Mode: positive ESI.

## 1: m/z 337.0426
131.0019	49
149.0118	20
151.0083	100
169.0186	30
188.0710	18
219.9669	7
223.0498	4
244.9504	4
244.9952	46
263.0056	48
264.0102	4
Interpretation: Likely metal adduct ion. Estimated probability 0.69. RT 3.2 min.

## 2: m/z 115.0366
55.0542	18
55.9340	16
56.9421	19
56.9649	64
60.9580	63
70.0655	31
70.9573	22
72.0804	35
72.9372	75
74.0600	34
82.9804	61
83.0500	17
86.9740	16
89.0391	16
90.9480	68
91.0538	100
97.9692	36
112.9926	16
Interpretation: No confident formula. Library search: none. RT 3.3 min.

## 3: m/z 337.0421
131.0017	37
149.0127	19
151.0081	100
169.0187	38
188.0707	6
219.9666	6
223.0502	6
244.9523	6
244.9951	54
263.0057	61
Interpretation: Likely metal adduct ion. Estimated probability 0.69. RT 3.3 min.

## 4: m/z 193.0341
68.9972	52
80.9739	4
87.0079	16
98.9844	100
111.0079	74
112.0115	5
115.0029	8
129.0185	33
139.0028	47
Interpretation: Ion formula C6H9O7+; adduct and structure open. Estimated probability 1.00. RT 2.6 min.
Peak formulas, by exact mass: 68.9972 = C3HO2+; 87.0079 = C3H3O3+; 111.0079 = C5H3O3+ (loss of CH6O4); 115.0029 = C4H3O4+ (loss of C2H6O3); 129.0185 = C5H5O4+ (loss of CH2O2 + H2O)

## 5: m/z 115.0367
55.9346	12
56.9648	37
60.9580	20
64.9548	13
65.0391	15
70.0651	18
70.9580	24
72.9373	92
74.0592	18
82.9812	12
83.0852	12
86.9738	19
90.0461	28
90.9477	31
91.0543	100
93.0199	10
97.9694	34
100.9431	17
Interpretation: No confident formula. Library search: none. RT 3.2 min.

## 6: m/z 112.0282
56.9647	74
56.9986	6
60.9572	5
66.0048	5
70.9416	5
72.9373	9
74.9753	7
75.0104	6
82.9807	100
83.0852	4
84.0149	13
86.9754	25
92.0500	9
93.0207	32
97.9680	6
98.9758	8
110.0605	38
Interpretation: No confident formula. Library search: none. RT 3.1 min.

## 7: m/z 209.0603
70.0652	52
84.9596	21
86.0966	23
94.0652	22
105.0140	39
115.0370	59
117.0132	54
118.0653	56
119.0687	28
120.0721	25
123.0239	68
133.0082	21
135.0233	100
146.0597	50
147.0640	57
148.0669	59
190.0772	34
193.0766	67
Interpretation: Small ions: 118.0653 C8H8N+, 94.0652 C6H8N+, 86.0966 C5H12N+, 70.0652 C4H8N+. No confident formula. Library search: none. RT 3.2 min.

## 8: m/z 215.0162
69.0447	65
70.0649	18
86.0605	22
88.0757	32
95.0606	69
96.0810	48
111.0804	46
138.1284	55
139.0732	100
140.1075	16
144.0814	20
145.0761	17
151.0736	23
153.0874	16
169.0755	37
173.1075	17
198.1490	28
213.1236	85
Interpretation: No confident formula. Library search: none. RT 2.6 min.

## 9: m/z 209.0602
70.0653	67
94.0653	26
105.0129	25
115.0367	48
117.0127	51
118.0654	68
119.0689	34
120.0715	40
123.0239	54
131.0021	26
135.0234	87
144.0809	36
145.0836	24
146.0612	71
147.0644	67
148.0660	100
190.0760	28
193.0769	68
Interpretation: Small ions: 144.0809 C10H10N+, 118.0654 C8H8N+, 94.0653 C6H8N+, 70.0653 C4H8N+. No confident formula. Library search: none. RT 3.2 min.

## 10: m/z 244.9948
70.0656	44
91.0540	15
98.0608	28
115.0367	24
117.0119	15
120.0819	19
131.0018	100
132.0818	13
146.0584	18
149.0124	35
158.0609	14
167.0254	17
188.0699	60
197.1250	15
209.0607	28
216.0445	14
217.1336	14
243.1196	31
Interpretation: No confident formula. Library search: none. RT 3.3 min.

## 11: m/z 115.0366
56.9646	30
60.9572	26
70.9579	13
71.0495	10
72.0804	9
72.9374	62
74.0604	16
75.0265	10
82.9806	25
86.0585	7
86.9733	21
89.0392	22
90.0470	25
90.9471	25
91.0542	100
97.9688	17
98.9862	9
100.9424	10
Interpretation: No confident formula. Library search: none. RT 3.2 min.

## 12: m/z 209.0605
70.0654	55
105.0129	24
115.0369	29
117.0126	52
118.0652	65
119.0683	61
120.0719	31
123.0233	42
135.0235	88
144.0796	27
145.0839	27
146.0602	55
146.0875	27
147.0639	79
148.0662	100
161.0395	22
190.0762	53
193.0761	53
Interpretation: Small ions: 118.0652 C8H8N+, 70.0654 C4H8N+. No confident formula. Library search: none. RT 3.1 min.

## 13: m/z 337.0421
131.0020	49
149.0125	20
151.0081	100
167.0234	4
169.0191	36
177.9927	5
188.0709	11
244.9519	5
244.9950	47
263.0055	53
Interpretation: Likely metal adduct ion. Estimated probability 0.69. RT 3.3 min.

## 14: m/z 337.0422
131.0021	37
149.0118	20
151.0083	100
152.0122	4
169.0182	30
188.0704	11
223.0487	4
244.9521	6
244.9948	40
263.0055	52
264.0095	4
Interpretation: Likely metal adduct ion. Estimated probability 0.69. RT 3.3 min.

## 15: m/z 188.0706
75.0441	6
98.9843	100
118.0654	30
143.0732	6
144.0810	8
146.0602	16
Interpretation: Ion formula C11H10NO2+; adduct and structure open. Some main peaks are unassigned, so the spectrum may be mixed. RT 2.7 min.

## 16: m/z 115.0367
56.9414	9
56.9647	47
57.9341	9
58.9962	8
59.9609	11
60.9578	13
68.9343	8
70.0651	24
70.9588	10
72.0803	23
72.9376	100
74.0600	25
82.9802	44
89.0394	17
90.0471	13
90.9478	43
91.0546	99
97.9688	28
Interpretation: No confident formula. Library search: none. RT 3.3 min.

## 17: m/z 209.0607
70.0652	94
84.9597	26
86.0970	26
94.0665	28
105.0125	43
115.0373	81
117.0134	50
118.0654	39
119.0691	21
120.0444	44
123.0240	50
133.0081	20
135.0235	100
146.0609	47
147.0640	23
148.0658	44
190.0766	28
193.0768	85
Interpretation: Small ions: 118.0654 C8H8N+, 86.0970 C5H12N+, 70.0652 C4H8N+. No confident formula. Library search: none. RT 3.2 min.

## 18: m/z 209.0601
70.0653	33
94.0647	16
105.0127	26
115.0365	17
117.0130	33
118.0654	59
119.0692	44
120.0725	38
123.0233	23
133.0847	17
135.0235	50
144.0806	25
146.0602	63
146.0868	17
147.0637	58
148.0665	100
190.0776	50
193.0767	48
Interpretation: Small ions: 144.0806 C10H10N+, 118.0654 C8H8N+, 94.0647 C6H8N+, 70.0653 C4H8N+. No confident formula. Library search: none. RT 3.1 min.

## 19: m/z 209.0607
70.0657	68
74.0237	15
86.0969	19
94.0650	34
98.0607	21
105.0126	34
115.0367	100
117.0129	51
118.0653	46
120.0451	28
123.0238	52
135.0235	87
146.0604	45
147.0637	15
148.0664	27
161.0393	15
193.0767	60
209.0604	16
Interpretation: Small ions: 118.0653 C8H8N+, 98.0607 C5H8NO+, 94.0650 C6H8N+, 86.0969 C5H12N+, 74.0237 C2H4NO2+, 70.0657 C4H8N+. No confident formula. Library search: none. RT 3.3 min.

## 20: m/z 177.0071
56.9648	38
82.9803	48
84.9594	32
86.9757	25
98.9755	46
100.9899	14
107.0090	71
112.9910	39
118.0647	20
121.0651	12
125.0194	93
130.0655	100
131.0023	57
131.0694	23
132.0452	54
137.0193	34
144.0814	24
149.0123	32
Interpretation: Mass differences fit CO to 149.0123, CH2O2 to 131.0023, CH2O2 + H2O to 112.9910. No confident formula. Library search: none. RT 3.0 min.

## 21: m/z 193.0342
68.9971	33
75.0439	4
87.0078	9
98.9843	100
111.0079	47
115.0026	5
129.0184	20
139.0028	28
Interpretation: Ion formula C6H9O7+; adduct and structure open. Likely class: Carboxylic acids and derivatives. Estimated probability 1.00. RT 2.6 min.
Peak formulas, by exact mass: 68.9971 = C3HO2+; 75.0439 = C3H7O2+; 87.0078 = C3H3O3+; 111.0079 = C5H3O3+ (loss of CH6O4); 115.0026 = C4H3O4+ (loss of C2H6O3); 129.0184 = C5H5O4+ (loss of CH2O2 + H2O)

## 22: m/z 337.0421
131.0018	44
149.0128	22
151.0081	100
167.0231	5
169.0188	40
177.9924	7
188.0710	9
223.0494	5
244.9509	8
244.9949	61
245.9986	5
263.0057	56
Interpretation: Likely metal adduct ion. Estimated probability 0.69. RT 3.3 min.

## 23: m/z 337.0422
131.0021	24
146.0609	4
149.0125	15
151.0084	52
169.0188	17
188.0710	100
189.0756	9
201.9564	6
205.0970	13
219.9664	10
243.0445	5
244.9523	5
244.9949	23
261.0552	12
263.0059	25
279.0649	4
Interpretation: Tentative formulas, best first: C13H13N4O3S2+, score 0.27. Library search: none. RT 3.1 min.

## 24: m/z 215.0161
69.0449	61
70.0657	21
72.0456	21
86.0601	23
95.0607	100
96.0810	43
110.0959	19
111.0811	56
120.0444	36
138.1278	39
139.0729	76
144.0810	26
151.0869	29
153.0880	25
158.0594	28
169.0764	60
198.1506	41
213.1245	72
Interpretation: No confident formula. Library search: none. RT 2.6 min.

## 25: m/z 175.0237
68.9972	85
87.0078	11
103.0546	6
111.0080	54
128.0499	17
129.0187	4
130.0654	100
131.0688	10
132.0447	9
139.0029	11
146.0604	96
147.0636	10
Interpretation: Likely formula C6H6O6 ([M+H]+, ion C6H7O6+). RT 2.6 min.

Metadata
MS platform: maXis
Preparation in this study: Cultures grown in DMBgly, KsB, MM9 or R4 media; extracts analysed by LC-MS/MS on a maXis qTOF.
Run type: medium control
Medium: DMBgly
Project: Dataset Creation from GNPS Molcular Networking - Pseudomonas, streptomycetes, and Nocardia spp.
Keywords: paired omics, Pseudomonas, Nocardia, Streptomycetes
MassIVE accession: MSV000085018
